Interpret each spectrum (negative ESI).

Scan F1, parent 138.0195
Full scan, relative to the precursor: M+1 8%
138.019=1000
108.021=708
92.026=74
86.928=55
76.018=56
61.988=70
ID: C6H4NO3-; most likely C6H5NO3 as [M-H]-. No structure assigned. RT 7.0 min. Collision energy 35.

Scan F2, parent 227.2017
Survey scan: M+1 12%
227.201=1000 <C14H27O2- precursor>
183.129=83
175.074=83
166.983=252
83.903=80
59.013=943 <C2H3O2->
ID: C14H27O2-; most likely C14H28O2 as [M-H]-. No structure assigned. (p = 0.74). RT 7.0 min. Collision energy 35.
Candidates for C14H28O2 [M-H]-, with the chance of each: Dodecyl acetate, CCCCCCCCCCCCOC(C)=O 0.25; something else 0.75

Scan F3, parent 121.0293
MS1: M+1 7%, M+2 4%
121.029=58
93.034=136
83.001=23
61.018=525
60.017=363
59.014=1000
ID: C7H5O2-; most likely C7H6O2 as [M-H]-. No structure assigned. RT 7.0 min. Collision energy 35.

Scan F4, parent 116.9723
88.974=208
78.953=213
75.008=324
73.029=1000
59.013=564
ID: Unknown. The spectrum may be mixed. RT 7.0 min. Collision energy 35.

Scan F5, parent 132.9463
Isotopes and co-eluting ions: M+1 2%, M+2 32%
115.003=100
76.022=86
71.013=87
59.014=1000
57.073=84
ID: No annotation. RT 7.0 min. Collision energy 35.

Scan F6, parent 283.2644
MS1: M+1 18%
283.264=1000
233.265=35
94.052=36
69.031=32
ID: Best ion formula, uncertain: C18H35O2-. RT 7.0 min. Collision energy 35.

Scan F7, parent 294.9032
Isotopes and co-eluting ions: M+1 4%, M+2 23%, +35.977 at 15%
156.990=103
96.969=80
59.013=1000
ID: Likely salt cluster ion: C4H6O8ClK2-. (p = 0.97). RT 7.0 min. Collision energy 35.

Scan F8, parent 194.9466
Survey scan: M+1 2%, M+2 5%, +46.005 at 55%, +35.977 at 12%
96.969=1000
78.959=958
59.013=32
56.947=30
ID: Likely salt cluster ion: C2H5O6PK-. (p = 0.93). RT 7.0 min. Collision energy 35.

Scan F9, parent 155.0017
76.970=22
59.013=1000 <C2H3O2- (loss of CH4O3S)>
ID: Best ion formula, uncertain: C3H7O5S-. The call may need more than this one scan. (p = 0.82). RT 7.0 min. Collision energy 35.
Candidates for C3H8O5S [M-H]-, with the chance of each: LLQ, O=S(=O)(O)CC(O)CO 0.45; 2,2-dihydroxypropane-1-sulfonic acid, CC(O)(O)CS(=O)(=O)O 0.03; something else 0.52

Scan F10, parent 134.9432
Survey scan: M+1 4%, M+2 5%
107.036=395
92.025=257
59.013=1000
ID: Reads as inorganic or metal-containing ion. This scan alone may not settle the call. (p = 0.78). RT 7.1 min. Collision energy 35.

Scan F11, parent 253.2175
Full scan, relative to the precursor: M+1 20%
253.217=1000 <C16H29O2- precursor>
109.150=82
59.961=84
59.013=231 <C2H3O2->
ID: Best ion formula, uncertain: C16H29O2-. (p = 0.68). RT 7.1 min. Collision energy 35.
Candidates for C16H30O2 [M-H]-, with the chance of each: 11Z-Tetradecenyl acetate, CCC=CCCCCCCCCCCOC(C)=O 0.25; something else 0.75

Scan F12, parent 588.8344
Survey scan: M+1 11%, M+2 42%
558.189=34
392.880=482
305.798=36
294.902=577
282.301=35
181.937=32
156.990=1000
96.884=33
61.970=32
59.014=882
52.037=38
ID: Likely salt cluster ion: C8H7O14ClF3Na4K2-. (p = 0.64). RT 7.1 min. Collision energy 35.

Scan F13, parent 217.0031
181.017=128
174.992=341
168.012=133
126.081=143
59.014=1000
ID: Mass differences fit C2H2O to 174.992. RT 7.1 min. Collision energy 35.

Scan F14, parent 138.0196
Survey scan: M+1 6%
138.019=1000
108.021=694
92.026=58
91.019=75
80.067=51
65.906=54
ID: C6H4NO3-; most likely C6H5NO3 as [M-H]-. No structure assigned. RT 7.1 min. Collision energy 35.

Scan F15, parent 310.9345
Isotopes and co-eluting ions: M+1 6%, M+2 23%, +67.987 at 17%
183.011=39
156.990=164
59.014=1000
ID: Likely salt cluster ion: C4H10O9PK2-. (p = 0.96). RT 7.2 min. Collision energy 35.

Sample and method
Organism: Vibrio cholerae
Mass spectrometer: Thermo Fusion Orbitrap
Study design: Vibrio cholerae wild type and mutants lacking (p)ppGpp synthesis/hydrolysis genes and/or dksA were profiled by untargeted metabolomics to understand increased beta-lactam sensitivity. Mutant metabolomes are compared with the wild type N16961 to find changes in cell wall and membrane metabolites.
Run details: material: bacterial cells; method: hilic neg; genotype: wild type; strain: N16961 background
Study: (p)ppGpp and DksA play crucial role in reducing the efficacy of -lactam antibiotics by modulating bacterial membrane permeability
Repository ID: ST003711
